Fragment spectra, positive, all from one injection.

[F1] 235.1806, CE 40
{55.935, 4}
{57.071, 3}
{58.066, 6} [C3H8N+ (C11H15NO lost)]
{72.081, 28} [C4H10N+ (C10H13NO lost)]
{72.938, 6}
{86.097, 100} [C5H12N+ (C9H11NO lost)]
{88.076, 8} [C4H10NO+ (C10H13N lost)]
{118.086, 6}
{130.979, 3}
{132.996, 8}
{133.991, 3}
{144.011, 3}
{145.991, 8}
{146.060, 7}
{160.076, 21}
{174.902, 3}
{176.985, 3}
{187.007, 2}
{188.002, 4}
{189.026, 5}
{189.104, 3}
{190.018, 11}
{202.895, 3}
{216.842, 13}
{218.995, 3}
{220.885, 3}
{220.907, 7}
{235.180, 38} [C14H23N2O+ precursor]
-> C14H23N2O+; most likely C14H22N2O as [M+H]+. No structure assigned. Likely class: Carboxylic acids and derivatives. Confidence 0.89. The spectrum may be mixed. Elutes at 231 s.

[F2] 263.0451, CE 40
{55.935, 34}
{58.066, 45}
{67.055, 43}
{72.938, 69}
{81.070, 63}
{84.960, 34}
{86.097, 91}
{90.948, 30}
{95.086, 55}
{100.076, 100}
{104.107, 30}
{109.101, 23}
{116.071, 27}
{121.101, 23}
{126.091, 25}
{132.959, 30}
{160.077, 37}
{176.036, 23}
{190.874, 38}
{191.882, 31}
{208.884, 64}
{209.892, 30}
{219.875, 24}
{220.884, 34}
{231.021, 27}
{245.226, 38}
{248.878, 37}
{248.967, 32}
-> Small ions: 116.071 C5H10NO2+, 100.076 C5H10NO+, 81.070 C6H9+, 67.055 C5H7+, 58.066 C3H8N+. The spectrum may be mixed. Elutes at 231 s.

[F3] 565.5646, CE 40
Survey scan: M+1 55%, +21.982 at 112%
{58.046, 23}
{281.297, 35} [C18H37N2+]
{282.279, 100} [C18H36NO+]
{300.936, 30}
{300.952, 35}
{300.986, 26}
{310.310, 65} [C20H40NO+]
-> Tentatively N-[2-(hexadecanoylamino)ethyl]octadecanamide, CCCCCCCCCCCCCCCCCC(=O)NCCNC(=O)CCCCCCCCCCCCCCC or a related isomer (C36H72N2O2, [M+H]+). Confidence 0.58. Elutes at 231 s.
Possible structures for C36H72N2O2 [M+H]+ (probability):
  N-[2-(hexadecanoylamino)ethyl]octadecanamide, CCCCCCCCCCCCCCCCCC(=O)NCCNC(=O)CCCCCCCCCCCCCCC: 0.58
  something else: 0.42

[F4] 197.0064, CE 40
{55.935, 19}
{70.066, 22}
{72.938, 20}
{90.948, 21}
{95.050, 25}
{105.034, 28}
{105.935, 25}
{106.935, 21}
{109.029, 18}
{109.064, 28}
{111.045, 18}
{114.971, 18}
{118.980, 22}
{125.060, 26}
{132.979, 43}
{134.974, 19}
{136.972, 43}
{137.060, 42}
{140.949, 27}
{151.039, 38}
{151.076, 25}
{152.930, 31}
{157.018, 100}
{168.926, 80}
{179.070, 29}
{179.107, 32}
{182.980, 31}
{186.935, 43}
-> Unassigned. The spectrum may be mixed. Elutes at 232 s.

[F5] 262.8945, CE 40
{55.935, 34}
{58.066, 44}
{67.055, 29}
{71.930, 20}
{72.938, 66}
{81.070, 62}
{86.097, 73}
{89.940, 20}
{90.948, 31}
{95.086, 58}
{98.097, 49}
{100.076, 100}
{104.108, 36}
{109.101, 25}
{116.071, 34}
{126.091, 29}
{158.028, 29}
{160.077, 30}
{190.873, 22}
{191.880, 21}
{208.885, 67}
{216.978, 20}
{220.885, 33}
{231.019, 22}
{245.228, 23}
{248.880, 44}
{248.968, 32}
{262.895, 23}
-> Precursor loses C2H2O to 220.885. Small ions: 58.066 C3H8N+. The spectrum may be mixed. Elutes at 232 s.

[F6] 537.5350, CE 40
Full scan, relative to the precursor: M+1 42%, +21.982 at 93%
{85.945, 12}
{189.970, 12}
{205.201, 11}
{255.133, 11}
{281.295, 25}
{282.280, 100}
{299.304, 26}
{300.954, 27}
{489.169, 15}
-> Ion formula probably C34H69N2O2+. A better scan would help confirm this. Elutes at 232 s.

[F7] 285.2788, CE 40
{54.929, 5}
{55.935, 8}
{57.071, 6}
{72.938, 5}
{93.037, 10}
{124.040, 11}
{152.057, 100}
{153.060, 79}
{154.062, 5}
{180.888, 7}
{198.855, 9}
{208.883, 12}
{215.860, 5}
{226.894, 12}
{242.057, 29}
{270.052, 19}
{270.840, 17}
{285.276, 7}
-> Small ions: 57.071 C4H9+. The spectrum may be mixed. Elutes at 232 s.

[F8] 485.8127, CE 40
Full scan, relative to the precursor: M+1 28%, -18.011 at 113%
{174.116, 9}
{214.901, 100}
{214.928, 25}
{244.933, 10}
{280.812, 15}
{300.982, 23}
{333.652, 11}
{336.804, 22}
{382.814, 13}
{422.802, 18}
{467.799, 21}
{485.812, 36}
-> Reads as inorganic or metal-containing ion. Confidence 0.65. Elutes at 233 s.

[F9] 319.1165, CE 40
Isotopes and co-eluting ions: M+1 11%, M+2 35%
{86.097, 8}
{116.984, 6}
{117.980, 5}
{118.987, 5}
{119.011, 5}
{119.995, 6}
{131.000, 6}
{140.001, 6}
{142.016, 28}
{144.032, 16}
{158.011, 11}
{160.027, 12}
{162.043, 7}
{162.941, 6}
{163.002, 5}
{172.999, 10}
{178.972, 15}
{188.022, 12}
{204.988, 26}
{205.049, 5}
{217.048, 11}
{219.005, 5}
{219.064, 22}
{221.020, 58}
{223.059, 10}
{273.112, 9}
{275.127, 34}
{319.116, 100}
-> Precursor loses CO2 to 275.127, CH2O2 to 273.112. Small ions: 86.097 C5H12N+. Ranked ion formulas (unconfirmed): C11H20N4O5P+ (score 0.25, explains 93%). Elutes at 233 s.

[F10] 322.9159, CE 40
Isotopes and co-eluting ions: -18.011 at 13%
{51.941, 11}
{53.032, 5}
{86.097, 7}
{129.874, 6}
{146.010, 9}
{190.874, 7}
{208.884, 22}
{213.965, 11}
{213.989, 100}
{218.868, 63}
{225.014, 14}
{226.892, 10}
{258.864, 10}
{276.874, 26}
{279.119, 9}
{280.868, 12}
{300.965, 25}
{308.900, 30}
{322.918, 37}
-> Reads as inorganic or metal-containing ion. Confidence 0.80. Elutes at 233 s.

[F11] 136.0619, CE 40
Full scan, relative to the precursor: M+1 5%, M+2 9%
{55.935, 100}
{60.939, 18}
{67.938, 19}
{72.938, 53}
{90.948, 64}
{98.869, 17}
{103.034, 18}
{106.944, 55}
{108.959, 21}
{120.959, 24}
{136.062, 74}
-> Ion formula probably C5H6N5+. May be an in-source fragment. Some main peaks are unassigned, so the spectrum may be mixed. Elutes at 234 s.

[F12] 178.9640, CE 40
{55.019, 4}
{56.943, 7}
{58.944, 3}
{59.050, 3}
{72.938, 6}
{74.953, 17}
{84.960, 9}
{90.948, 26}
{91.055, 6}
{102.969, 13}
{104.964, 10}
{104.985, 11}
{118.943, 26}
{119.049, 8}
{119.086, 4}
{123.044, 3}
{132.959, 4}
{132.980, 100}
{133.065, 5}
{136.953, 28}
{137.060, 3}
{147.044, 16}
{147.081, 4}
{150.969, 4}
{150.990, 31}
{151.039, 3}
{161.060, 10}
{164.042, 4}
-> Reads as inorganic or metal-containing ion. Confidence 0.80. The spectrum may be mixed. Elutes at 234 s.

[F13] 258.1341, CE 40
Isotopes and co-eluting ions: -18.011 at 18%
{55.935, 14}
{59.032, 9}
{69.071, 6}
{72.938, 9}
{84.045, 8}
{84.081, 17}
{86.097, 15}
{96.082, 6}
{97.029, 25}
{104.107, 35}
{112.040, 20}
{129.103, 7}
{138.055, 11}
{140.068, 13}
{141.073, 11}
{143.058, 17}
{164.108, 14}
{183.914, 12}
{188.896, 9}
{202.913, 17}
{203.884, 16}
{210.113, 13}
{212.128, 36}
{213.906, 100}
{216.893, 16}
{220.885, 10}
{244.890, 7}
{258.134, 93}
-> Ion formula probably C12H20NO5+. Another ion of the same compound would help confirm this. Elutes at 234 s.

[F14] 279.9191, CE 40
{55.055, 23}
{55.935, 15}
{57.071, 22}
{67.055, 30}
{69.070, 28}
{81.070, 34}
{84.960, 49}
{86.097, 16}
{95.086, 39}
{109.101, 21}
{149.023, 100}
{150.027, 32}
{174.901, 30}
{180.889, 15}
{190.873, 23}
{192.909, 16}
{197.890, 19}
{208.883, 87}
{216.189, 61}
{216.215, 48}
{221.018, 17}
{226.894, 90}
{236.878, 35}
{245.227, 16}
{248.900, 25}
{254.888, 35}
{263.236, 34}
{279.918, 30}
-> Small ions: 69.070 C5H9+, 67.055 C5H7+, 57.071 C4H9+, 55.055 C4H7+. The spectrum may be mixed. Elutes at 235 s.

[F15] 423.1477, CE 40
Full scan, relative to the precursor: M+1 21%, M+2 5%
{220.897, 2}
{261.095, 3} [C9H18NaO7+ (C6H10O5 lost)]
{423.147, 100} [C15H28NaO12+ precursor]
-> Ion formula probably C15H28NaO12+. A better scan would help confirm this. Confidence 0.77. Elutes at 235 s.
Possible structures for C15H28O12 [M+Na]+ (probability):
  CC(O)COC1OC(CO)C(OC2OC(CO)C(O)C(O)C2O)C(O)C1O: 0.18
  COCC(O)C1OC(CO)C(OC2OC(CO)C(O)C(O)C2O)C(O)C1O: 0.03
  something else: 0.79

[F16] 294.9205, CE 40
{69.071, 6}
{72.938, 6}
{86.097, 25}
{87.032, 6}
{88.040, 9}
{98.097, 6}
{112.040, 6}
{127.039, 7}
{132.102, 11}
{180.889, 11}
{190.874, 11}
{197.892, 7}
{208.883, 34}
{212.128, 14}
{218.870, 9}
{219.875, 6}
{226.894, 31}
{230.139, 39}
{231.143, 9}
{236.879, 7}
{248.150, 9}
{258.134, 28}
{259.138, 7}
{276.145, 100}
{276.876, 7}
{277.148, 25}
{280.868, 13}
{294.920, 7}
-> Reads as inorganic or metal-containing ion. A better scan would help confirm this. Confidence 0.78. The spectrum may be mixed. Elutes at 235 s.

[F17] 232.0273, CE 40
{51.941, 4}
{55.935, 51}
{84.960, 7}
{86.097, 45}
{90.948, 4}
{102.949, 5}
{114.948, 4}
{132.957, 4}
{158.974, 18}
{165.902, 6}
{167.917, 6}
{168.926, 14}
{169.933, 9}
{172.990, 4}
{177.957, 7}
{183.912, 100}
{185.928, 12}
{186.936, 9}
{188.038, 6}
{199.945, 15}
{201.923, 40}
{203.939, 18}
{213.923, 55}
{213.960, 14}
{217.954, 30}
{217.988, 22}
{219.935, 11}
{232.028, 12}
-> Reads as inorganic or metal-containing ion. Confidence 0.80. The spectrum may be mixed. Elutes at 235 s.

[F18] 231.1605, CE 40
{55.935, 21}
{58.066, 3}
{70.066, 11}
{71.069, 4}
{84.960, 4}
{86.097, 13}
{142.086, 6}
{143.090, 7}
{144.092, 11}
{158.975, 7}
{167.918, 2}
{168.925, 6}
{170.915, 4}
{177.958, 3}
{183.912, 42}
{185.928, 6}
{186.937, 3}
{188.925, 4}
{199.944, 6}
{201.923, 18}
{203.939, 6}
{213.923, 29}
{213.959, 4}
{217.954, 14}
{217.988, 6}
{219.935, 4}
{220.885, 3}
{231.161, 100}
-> Small ions: 86.097 C5H12N+, 70.066 C4H8N+, 58.066 C3H8N+. The spectrum may be mixed. Elutes at 235 s.

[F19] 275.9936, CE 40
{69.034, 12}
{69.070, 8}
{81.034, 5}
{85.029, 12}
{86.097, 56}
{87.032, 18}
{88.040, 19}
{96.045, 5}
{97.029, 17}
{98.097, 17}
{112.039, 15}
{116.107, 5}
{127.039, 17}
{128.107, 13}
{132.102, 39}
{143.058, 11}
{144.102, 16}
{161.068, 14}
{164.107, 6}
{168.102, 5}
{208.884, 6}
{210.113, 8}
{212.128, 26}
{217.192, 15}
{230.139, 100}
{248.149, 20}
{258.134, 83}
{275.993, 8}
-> Small ions: 112.039 C5H6NO2+, 97.029 C5H5O2+, 85.029 C4H5O2+, 69.070 C5H9+, 69.034 C4H5O+. The spectrum may be mixed. Elutes at 235 s.

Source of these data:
Organism or sample type: Triticum aestivum
Acquired on: Thermo Q Exactive HF-X Orbitrap
Extract: 80% methanol
Material: grain
Strain: Zhoumai 22
Method: positive polarity, C18
Run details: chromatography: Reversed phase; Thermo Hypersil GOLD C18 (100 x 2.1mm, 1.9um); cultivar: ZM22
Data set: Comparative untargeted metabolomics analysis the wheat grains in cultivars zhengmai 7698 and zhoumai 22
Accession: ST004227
